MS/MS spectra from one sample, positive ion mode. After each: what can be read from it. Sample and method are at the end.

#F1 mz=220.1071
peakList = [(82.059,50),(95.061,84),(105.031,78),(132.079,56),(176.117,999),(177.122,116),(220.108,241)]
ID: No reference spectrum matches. Ranked ion formulas (unconfirmed): C11H14N3O2+, score 0.61. The first would be C11H13N3O2 as [M+H]+. Assuming C11H14N3O2+: peaks explained: 176.117 C10H14N3+, 132.079 C9H10N+, 95.061 C5H7N2+. Precursor loses CO2 to 176.117. Observed at 0.7 min.

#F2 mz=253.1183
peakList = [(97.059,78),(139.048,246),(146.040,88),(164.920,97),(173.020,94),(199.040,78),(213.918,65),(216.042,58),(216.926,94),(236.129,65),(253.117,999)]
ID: Best ion formula, uncertain: C12H17N2O4+. This scan alone may not settle the call. Observed at 0.8 min.

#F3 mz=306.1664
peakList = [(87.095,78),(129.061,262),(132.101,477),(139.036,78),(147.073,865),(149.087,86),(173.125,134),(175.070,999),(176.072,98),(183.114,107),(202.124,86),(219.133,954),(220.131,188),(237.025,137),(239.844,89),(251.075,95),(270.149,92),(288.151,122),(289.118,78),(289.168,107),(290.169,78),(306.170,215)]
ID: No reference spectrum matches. No confident formula. Observed at 0.9 min.

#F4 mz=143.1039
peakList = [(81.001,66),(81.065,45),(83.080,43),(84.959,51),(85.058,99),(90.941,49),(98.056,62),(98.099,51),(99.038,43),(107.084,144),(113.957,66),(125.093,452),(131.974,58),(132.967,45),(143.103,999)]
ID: Best ion formula, uncertain: C6H16NaO2+. This ion alone may not settle the call. Observed at 1.5 min.
Fragment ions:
125.093 C6H14NaO+ (loss of H2O)
143.103 precursor

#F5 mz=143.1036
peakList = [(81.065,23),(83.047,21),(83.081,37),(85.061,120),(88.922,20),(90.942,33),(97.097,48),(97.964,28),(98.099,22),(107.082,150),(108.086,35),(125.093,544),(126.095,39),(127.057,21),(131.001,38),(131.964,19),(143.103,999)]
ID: Best ion formula, uncertain: C6H16NaO2+. This ion alone may not settle the call. Observed at 1.5 min.
Fragment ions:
125.093 C6H14NaO+ (loss of H2O)
143.103 precursor

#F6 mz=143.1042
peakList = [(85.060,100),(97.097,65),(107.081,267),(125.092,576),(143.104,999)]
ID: Best ion formula, uncertain: C6H16NaO2+. This ion alone may not settle the call. Observed at 1.5 min.
Fragment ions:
125.092 C6H14NaO+ (loss of H2O)
143.104 precursor

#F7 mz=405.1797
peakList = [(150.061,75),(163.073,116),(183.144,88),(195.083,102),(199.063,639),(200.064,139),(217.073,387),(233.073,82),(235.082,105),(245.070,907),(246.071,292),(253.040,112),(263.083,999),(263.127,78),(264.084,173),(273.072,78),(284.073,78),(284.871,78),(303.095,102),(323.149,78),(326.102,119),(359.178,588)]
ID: Best ion formula, uncertain: C24H25N2O4+. This scan alone may not settle the call. Observed at 1.5 min.
Fragment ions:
163.073 C10H11O2+
217.073 C15H9N2+ (loss of C9H16O4)
245.070 C16H9N2O+ (loss of C8H16O3)
263.127 C15H19O4+ (loss of C9H6N2)

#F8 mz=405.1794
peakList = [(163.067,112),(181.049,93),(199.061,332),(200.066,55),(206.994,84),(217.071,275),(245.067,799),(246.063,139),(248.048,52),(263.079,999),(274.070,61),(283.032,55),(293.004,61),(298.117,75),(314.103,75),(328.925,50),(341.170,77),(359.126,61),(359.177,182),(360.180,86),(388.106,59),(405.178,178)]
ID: Best ion formula, uncertain: C24H25N2O4+. This scan alone may not settle the call. Observed at 1.5 min.
Fragment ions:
181.049 C9H9O4+
263.079 C16H11N2O2+ (loss of C8H14O2)
359.126 C23H19O4+ (loss of CH6N2)
359.177 C23H23N2O2+ (loss of CH2O2)
405.178 precursor

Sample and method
Source: Homo sapiens
Acquired on: maXis
Sample: material: skin; clinical group: healthy
Project: DrugMetabolism
Keywords: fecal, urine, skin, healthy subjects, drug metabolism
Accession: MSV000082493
